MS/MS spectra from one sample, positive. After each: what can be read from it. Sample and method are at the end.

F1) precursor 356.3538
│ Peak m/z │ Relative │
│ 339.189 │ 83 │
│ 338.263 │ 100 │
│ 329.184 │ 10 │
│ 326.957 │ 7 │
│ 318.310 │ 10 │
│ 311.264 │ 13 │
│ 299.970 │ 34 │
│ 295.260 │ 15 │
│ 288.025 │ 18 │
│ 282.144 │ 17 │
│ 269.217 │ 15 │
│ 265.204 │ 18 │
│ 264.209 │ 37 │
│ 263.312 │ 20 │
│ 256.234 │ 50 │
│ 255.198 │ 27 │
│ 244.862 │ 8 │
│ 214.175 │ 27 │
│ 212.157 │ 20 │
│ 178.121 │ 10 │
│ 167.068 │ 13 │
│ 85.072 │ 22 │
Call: Tentative composition C22H46NO2+. Some main peaks are unassigned, so the spectrum may be mixed. tR 5.5 min.

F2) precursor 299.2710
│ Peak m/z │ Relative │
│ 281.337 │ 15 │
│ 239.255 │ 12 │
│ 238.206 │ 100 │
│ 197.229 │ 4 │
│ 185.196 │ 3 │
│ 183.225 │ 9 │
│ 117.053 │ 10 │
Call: Tentative composition C17H35N2O2+. This scan alone may not settle the call. tR 5.6 min.

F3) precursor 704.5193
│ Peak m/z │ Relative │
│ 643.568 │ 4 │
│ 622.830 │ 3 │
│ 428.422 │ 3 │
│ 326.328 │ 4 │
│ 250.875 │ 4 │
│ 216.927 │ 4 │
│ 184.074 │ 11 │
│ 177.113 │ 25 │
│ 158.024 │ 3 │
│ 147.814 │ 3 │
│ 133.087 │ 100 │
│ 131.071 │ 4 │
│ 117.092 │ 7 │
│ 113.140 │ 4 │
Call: [M+NH4]+ of C34H70O13; a weak lead is CCCCCCCCCCOCCOCCOCCOCCOCCOCCOCCOCCOCCOCCOCCOCCO or something close to it. tR 5.6 min.
Chance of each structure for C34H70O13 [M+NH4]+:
- CCCCCCCCCCOCCOCCOCCOCCOCCOCCOCCOCCOCCOCCOCCOCCO, p=0.54
- something else, p=0.46
Peak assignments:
- 184.074 C9H12O4+•
- 177.113 C8H17O4+
- 133.087 C6H13O3+
- 131.071 C6H11O3+
- 117.092 C6H13O2+

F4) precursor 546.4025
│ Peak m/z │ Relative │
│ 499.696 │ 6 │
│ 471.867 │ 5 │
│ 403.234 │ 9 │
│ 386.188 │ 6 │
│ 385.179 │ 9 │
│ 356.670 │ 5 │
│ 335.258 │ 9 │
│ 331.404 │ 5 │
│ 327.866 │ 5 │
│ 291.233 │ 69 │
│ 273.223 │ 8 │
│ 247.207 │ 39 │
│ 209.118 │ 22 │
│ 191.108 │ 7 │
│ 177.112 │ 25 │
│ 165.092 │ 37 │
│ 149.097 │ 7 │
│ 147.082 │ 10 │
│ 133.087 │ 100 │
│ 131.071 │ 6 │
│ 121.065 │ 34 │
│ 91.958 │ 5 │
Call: [M+NH4]+ of C29H52O8; a weak lead is CCCCCCCCCc1ccc(OCCOCCOCCOCCOCCOCCOCCO)cc1 or something close to it. tR 5.6 min.
Chance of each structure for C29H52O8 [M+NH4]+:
- CCCCCCCCCc1ccc(OCCOCCOCCOCCOCCOCCOCCO)cc1, p=0.21
- CCCCCCC(C)(C)c1ccc(OCCOCCOCCOCCOCCOCCOCCO)cc1, p=0.17
- something else, p=0.62
Peak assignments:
- 403.234 C20H35O8+
- 291.233 C19H31O2+
- 273.223 C19H29O+
- 247.207 C17H27O+
- 209.118 C12H17O3+
- 191.108 C12H15O2+
- 165.092 C10H13O2+
- 149.097 C10H13O+
- 147.082 C10H11O+
- 131.071 C6H11O3+
- 121.065 C8H9O+

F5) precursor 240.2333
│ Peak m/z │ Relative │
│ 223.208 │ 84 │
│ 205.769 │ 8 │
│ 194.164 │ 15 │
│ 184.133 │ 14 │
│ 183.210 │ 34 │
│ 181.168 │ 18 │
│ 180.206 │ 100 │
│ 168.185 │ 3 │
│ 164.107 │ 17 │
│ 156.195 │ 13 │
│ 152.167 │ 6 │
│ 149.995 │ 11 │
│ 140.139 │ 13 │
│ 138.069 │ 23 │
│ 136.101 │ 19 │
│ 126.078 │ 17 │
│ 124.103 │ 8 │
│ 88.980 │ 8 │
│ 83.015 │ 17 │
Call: Tentative composition C15H30NO+. This scan alone may not settle the call. Some main peaks are unassigned, so the spectrum may be mixed. tR 5.7 min.

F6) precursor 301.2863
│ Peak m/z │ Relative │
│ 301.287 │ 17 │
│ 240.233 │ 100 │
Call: Likely formula C17H36N2O2 ([M+H]+, ion C17H37N2O2+). tR 5.7 min.
Chance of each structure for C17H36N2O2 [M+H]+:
- lauramidopropyl dimethylamine oxide, CCCCCCCCCCCC(=O)NCCC[N+](C)(C)[O-], p=0.47
- N-[2-(2-hydroxyethylamino)ethyl]tridecanamide, CCCCCCCCCCCCC(=O)NCCNCCO, p=0.07
- N-[3-(2-hydroxyethylamino)propyl]dodecanamide, CCCCCCCCCCCC(=O)NCCCNCCO, p=0.04
- something else, p=0.42
Peak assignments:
- 301.287 C17H37N2O2+ precursor
- 240.233 C15H30NO+

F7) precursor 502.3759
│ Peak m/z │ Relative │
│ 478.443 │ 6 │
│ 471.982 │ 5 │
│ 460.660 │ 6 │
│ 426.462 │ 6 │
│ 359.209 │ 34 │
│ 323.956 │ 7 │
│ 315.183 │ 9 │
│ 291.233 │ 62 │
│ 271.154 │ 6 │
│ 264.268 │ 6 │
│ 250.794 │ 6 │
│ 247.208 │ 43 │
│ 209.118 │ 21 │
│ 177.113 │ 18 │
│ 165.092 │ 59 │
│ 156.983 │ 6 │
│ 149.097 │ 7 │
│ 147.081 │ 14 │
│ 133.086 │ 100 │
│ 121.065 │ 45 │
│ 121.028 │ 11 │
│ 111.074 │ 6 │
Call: [M+NH4]+ of C27H48O7; a weak lead is CCCCCCCCCc1ccc(OCCOCCOCCOCCOCCOCCO)cc1 or something close to it. tR 5.7 min.
Chance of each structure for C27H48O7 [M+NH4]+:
- CCCCCCCCCc1ccc(OCCOCCOCCOCCOCCOCCO)cc1, p=0.37
- CCCCCCC(C)(C)c1ccc(OCCOCCOCCOCCOCCOCCO)cc1, p=0.29
- CCC(C)CCC(CC)c1ccc(OCCOCCOCCOCCOCCOCCO)cc1, p=0.04
- something else, p=0.30
Peak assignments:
- 359.209 C18H31O7+
- 209.118 C12H17O3+
- 165.092 C10H13O2+
- 149.097 C10H13O+
- 147.081 C10H11O+
- 121.065 C8H9O+
- 121.028 C7H5O2+

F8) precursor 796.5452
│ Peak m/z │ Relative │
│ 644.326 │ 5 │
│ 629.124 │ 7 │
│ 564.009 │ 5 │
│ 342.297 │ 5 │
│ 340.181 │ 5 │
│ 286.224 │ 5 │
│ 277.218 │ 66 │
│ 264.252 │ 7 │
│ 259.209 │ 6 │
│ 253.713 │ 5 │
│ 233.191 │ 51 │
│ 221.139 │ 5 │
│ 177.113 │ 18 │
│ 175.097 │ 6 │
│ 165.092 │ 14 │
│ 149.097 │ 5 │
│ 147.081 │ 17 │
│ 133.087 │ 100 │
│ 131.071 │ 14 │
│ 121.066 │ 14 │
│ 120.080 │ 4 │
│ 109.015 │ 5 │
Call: Likely formula C40H74O14 ([M+NH4]+, ion C40H78NO14+). tR 5.7 min.
Chance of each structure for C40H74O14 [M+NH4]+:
- Triton X-100.13, CC(C)(C)CC(C)(C)c1ccc(OCCOCCOCCOCCOCCOCCOCCOCCOCCOCCOCCOCCOCCO)cc1, p=0.46
- CCCCCCCCc1ccc(OCCOCCOCCOCCOCCOCCOCCOCCOCCOCCOCCOCCOCCO)cc1, p=0.13
- something else, p=0.41
Peak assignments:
- 277.218 C18H29O2+
- 233.191 C16H25O+
- 221.139 C10H21O5+
- 177.113 C8H17O4+
- 175.097 C8H15O4+
- 165.092 C10H13O2+
- 149.097 C10H13O+
- 147.081 C10H11O+
- 133.087 C6H13O3+
- 131.071 C6H11O3+
- 121.066 C8H9O+

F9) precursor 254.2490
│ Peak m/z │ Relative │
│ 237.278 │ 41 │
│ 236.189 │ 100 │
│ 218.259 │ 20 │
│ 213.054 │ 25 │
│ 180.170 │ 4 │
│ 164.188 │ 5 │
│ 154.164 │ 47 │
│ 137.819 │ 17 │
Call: Tentative composition C16H32NO+. This scan alone may not settle the call. Some main peaks are unassigned, so the spectrum may be mixed. tR 5.8 min.

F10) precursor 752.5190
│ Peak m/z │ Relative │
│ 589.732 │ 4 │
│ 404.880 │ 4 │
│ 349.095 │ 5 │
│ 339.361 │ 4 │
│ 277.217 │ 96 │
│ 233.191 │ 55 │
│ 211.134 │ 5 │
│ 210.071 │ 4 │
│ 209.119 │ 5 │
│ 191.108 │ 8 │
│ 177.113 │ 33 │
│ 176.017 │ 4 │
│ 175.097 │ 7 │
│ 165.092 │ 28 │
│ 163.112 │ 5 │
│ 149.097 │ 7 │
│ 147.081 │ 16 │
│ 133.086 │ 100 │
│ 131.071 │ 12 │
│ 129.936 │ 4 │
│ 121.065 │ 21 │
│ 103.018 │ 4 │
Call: [M+NH4]+ of C38H70O13; a weak lead is CC(C)(C)CC(C)(C)c1ccc(OCCOCCOCCOCCOCCOCCOCCOCCOCCOCCOCCOCCO)cc1 or something close to it. tR 5.8 min.
Chance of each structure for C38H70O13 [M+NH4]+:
- CC(C)(C)CC(C)(C)c1ccc(OCCOCCOCCOCCOCCOCCOCCOCCOCCOCCOCCOCCO)cc1, p=0.42
- CCCCCCCCc1ccc(OCCOCCOCCOCCOCCOCCOCCOCCOCCOCCOCCOCCO)cc1, p=0.17
- something else, p=0.41
Peak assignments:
- 277.217 C18H29O2+
- 233.191 C16H25O+
- 211.134 C12H19O3+
- 191.108 C12H15O2+
- 177.113 C8H17O4+
- 175.097 C8H15O4+
- 165.092 C10H13O2+
- 163.112 C11H15O+
- 149.097 C10H13O+
- 147.081 C10H11O+
- 133.086 C6H13O3+
- 131.071 C6H11O3+
- 121.065 C8H9O+

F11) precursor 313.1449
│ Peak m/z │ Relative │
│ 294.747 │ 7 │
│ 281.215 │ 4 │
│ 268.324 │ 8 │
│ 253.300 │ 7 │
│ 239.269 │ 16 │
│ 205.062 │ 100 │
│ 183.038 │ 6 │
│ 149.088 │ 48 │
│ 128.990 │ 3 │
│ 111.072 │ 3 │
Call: Composition C19H21O4+; not identified further. This scan alone may not settle the call. Some main peaks are unassigned, so the spectrum may be mixed. tR 5.8 min.

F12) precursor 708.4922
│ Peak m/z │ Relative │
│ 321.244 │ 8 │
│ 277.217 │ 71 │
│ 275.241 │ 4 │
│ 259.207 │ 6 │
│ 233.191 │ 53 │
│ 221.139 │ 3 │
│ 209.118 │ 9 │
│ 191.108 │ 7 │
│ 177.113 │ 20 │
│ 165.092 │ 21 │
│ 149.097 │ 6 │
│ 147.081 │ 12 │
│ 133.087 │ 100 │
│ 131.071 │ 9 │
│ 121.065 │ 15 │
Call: Likely formula C36H66O12 ([M+NH4]+, ion C36H70NO12+). tR 5.9 min.
Chance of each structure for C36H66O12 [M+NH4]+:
- Octoxynol-11, CC(C)(C)CC(C)(C)c1ccc(OCCOCCOCCOCCOCCOCCOCCOCCOCCOCCOCCO)cc1, p=0.44
- CCCCCCCCc1ccc(OCCOCCOCCOCCOCCOCCOCCOCCOCCOCCOCCO)cc1, p=0.20
- something else, p=0.36
Peak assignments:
- 321.244 C20H33O3+
- 277.217 C18H29O2+
- 259.207 C18H27O+
- 233.191 C16H25O+
- 209.118 C12H17O3+
- 191.108 C12H15O2+
- 177.113 C8H17O4+
- 165.092 C10H13O2+
- 149.097 C10H13O+
- 147.081 C10H11O+
- 133.087 C6H13O3+
- 131.071 C6H11O3+
- 121.065 C8H9O+

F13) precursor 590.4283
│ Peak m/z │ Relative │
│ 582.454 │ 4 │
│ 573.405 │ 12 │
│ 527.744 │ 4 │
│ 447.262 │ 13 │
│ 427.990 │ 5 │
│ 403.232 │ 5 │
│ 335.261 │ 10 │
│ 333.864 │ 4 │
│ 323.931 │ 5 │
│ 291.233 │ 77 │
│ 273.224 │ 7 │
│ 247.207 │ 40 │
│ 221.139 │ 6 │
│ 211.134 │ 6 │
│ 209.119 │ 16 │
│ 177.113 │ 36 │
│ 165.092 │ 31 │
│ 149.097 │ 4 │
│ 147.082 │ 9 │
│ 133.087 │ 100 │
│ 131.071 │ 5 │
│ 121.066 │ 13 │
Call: [M+NH4]+ of C31H56O9; a weak lead is CCCCCCCCCc1ccc(OCCOCCOCCOCCOCCOCCOCCOCCO)cc1 or something close to it. tR 6.0 min.
Chance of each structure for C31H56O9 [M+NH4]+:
- CCCCCCCCCc1ccc(OCCOCCOCCOCCOCCOCCOCCOCCO)cc1, p=0.29
- CCC(C)CCC(CC)c1ccc(OCCOCCOCCOCCOCCOCCOCCOCCO)cc1, p=0.04
- CCCCCCC(C)(C)c1ccc(OCCOCCOCCOCCOCCOCCOCCOCCO)cc1, p=0.04
- CCCCC(CCCC)c1ccc(OCCOCCOCCOCCOCCOCCOCCOCCO)cc1, p=0.03
- something else, p=0.60
Peak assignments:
- 447.262 C22H39O9+
- 291.233 C19H31O2+
- 247.207 C17H27O+
- 211.134 C12H19O3+
- 209.119 C12H17O3+
- 165.092 C10H13O2+
- 149.097 C10H13O+
- 147.082 C10H11O+
- 131.071 C6H11O3+
- 121.066 C8H9O+

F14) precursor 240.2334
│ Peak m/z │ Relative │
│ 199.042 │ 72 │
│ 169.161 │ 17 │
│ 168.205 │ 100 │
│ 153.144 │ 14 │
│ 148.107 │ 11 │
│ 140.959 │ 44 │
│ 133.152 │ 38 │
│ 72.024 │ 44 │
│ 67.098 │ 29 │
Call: Tentative composition C15H30NO+. This scan alone may not settle the call. Some main peaks are unassigned, so the spectrum may be mixed. tR 6.0 min.

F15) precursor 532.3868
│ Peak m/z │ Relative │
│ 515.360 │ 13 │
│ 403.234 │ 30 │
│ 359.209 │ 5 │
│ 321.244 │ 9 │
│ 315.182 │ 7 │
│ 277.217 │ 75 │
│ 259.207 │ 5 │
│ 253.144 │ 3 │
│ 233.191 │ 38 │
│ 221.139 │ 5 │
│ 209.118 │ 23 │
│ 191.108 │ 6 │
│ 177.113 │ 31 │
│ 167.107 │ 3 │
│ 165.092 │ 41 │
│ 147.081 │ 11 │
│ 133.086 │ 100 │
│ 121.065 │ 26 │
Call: [M+NH4]+ of C28H50O8, probably CC(C)(C)CC(C)(C)c1ccc(OCCOCCOCCOCCOCCOCCOCCO)cc1. Class: Benzene and substituted derivatives. tR 6.0 min.
Chance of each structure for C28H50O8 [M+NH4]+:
- CC(C)(C)CC(C)(C)c1ccc(OCCOCCOCCOCCOCCOCCOCCO)cc1, p=0.74
- something else, p=0.26
Peak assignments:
- 515.360 C28H51O8+
- 403.234 C20H35O8+ (piece *c1ccc(OCCOCCOCCOCCOCCOCCOCCO)cc1)
- 359.209 C18H31O7+
- 315.182 C16H27O6+
- 277.217 C18H29O2+ (piece *CCOCCOc1ccc(C(C)(C)CC(C)(C)C)cc1)
- 259.207 C18H27O+
- 233.191 C16H25O+ (piece *CCOc1ccc(C(C)(C)CC(C)(C)C)cc1)
- 209.118 C12H17O3+
- 191.108 C12H15O2+
- 165.092 C10H13O2+
- 147.081 C10H11O+
- 121.065 C8H9O+

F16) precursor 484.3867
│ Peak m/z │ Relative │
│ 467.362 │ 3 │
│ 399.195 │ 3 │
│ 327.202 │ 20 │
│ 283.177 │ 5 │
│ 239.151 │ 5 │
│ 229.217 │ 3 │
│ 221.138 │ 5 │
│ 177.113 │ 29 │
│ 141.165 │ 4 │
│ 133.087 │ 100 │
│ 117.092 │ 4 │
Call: [M+NH4]+ of C24H50O8; a weak lead is CCCCCCCCCCOCCOCCOCCOCCOCCOCCOCCO or something close to it. tR 6.1 min.
Chance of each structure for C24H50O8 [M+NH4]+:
- CCCCCCCCCCOCCOCCOCCOCCOCCOCCOCCO, p=0.56
- CC(C)CCCCCCCOCCOCCOCCOCCOCCOCCOCCO, p=0.04
- something else, p=0.40
Peak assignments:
- 327.202 C14H31O8+
- 283.177 C12H27O7+
- 239.151 C10H23O6+
- 177.113 C8H17O4+
- 133.087 C6H13O3+

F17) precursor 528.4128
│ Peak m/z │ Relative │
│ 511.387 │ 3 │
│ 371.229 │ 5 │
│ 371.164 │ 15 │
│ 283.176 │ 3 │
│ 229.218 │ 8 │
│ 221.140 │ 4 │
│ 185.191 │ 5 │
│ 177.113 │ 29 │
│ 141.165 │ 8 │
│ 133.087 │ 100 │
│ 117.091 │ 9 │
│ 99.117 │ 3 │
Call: [M+NH4]+ of C26H54O9; a weak lead is CCCCCCCCCCOCCOCCOCCOCCOCCOCCOCCOCCO or something close to it. tR 6.1 min.
Chance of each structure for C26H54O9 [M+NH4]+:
- CCCCCCCCCCOCCOCCOCCOCCOCCOCCOCCOCCO, p=0.53
- CC(C)CCCCCCCOCCOCCOCCOCCOCCOCCOCCOCCO, p=0.04
- something else, p=0.43
Peak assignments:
- 371.229 C16H35O9+
- 229.218 C14H29O2+
- 185.191 C12H25O+
- 177.113 C8H17O4+
- 141.165 C10H21+
- 133.087 C6H13O3+
- 117.091 C6H13O2+

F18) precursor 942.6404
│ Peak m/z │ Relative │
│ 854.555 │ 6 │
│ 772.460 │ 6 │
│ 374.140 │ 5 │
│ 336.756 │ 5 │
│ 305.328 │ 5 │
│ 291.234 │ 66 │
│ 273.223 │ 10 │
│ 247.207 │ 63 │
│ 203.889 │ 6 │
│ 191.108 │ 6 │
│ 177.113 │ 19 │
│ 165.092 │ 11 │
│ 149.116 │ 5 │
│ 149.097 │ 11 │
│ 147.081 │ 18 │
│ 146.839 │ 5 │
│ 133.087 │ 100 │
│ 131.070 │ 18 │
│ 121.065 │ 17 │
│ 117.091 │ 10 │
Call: [M+NH4]+ of C47H88O17; a weak lead is CCCCCCCCCc1ccc(OCCOCCOCCOCCOCCOCCOCCOCCOCCOCCOCCOCCOCCOCCOCCOCCO)cc1 or something close to it. tR 6.1 min.
Chance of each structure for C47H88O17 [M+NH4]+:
- CCCCCCCCCc1ccc(OCCOCCOCCOCCOCCOCCOCCOCCOCCOCCOCCOCCOCCOCCOCCOCCO)cc1, p=0.19
- CCCCCC(C)(CC)c1ccc(OCCOCCOCCOCCOCCOCCOCCOCCOCCOCCOCCOCCOCCOCCOCCOCCO)cc1, p=0.05
- CCCCCCC(C)(C)c1ccc(OCCOCCOCCOCCOCCOCCOCCOCCOCCOCCOCCOCCOCCOCCOCCOCCO)cc1, p=0.04
- CCCC(C)(CC(C)C)c1ccc(OCCOCCOCCOCCOCCOCCOCCOCCOCCOCCOCCOCCOCCOCCOCCOCCO)cc1, p=0.03
- something else, p=0.69
Peak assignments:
- 374.140 C23H20NO4+
- 291.234 C19H31O2+
- 273.223 C19H29O+
- 247.207 C17H27O+
- 191.108 C12H15O2+
- 177.113 C8H17O4+
- 165.092 C10H13O2+
- 149.097 C10H13O+
- 147.081 C10H11O+
- 133.087 C6H13O3+
- 131.070 C6H11O3+
- 121.065 C8H9O+
- 117.091 C6H13O2+

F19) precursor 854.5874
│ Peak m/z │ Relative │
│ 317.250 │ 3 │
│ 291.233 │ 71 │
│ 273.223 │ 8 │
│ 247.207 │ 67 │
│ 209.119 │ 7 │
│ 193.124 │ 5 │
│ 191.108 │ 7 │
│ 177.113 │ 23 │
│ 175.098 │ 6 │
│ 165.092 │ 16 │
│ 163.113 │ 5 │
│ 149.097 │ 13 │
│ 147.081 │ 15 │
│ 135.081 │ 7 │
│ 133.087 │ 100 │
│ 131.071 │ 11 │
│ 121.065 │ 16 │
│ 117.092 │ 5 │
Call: [M+NH4]+ of C43H80O15; a weak lead is CCCCCCCCCc1ccc(OCCOCCOCCOCCOCCOCCOCCOCCOCCOCCOCCOCCOCCOCCO)cc1 or something close to it. tR 6.2 min.
Chance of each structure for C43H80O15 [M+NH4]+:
- CCCCCCCCCc1ccc(OCCOCCOCCOCCOCCOCCOCCOCCOCCOCCOCCOCCOCCOCCO)cc1, p=0.23
- CCC(C)CCC(CC)c1ccc(OCCOCCOCCOCCOCCOCCOCCOCCOCCOCCOCCOCCOCCOCCO)cc1, p=0.04
- CCCCCCC(C)(C)c1ccc(OCCOCCOCCOCCOCCOCCOCCOCCOCCOCCOCCOCCOCCOCCO)cc1, p=0.03
- something else, p=0.70
Peak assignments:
- 291.233 C19H31O2+
- 273.223 C19H29O+
- 247.207 C17H27O+
- 209.119 C12H17O3+
- 191.108 C12H15O2+
- 177.113 C8H17O4+
- 165.092 C10H13O2+
- 163.113 C11H15O+
- 149.097 C10H13O+
- 147.081 C10H11O+
- 135.081 C9H11O+
- 133.087 C6H13O3+
- 131.071 C6H11O3+
- 121.065 C8H9O+
- 117.092 C6H13O2+

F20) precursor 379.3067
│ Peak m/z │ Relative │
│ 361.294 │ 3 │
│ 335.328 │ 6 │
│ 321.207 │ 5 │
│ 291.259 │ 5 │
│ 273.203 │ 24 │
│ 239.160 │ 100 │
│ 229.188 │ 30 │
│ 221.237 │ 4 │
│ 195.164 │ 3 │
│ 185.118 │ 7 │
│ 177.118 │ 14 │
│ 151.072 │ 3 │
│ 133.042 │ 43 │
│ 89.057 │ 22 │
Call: Composition C20H43O6+; not identified further. This scan alone may not settle the call. Some main peaks are unassigned, so the spectrum may be mixed. tR 6.3 min.

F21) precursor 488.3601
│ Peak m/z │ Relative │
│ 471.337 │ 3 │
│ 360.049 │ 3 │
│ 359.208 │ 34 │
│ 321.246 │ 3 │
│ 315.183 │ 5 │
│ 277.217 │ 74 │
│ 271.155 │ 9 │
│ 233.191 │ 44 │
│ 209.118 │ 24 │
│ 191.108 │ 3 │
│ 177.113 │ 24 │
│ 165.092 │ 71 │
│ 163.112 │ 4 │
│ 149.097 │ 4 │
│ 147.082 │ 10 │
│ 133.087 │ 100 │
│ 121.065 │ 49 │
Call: [M+NH4]+ of C26H46O7, probably CC(C)(C)CC(C)(C)c1ccc(OCCOCCOCCOCCOCCOCCO)cc1. Class: Benzene and substituted derivatives. tR 6.4 min.
Chance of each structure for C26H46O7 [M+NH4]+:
- CC(C)(C)CC(C)(C)c1ccc(OCCOCCOCCOCCOCCOCCO)cc1, p=0.72
- something else, p=0.28
Peak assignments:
- 359.208 C18H31O7+ (piece *c1ccc(OCCOCCOCCOCCOCCOCCO)cc1)
- 271.155 C14H23O5+
- 233.191 C16H25O+ (piece *CCOc1ccc(C(C)(C)CC(C)(C)C)cc1)
- 209.118 C12H17O3+
- 165.092 C10H13O2+
- 147.082 C10H11O+
- 121.065 C8H9O+

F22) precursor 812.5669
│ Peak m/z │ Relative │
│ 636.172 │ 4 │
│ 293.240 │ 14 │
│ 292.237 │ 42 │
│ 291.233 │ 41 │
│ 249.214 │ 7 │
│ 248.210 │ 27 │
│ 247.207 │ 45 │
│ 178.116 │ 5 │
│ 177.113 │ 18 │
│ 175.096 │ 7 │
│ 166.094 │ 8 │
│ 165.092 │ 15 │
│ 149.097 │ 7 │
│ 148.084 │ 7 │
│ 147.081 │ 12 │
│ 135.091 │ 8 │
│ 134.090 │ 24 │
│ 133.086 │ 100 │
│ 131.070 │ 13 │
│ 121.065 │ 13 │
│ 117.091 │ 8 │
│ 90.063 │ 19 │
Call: [M+NH4]+ of C41H76O14; a weak lead is CCCCCCCCCc1ccc(OCCOCCOCCOCCOCCOCCOCCOCCOCCOCCOCCOCCOCCO)cc1 or something close to it. What was isolated is the M+2 isotope of that ion. tR 6.4 min.

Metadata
Species: Homo sapiens
Instrument: LTQ Orbitrap Velos
Time: 48 h
Treatment: viral protein orf6 plasmid
Material: cells
Strain: HEK293T
Project: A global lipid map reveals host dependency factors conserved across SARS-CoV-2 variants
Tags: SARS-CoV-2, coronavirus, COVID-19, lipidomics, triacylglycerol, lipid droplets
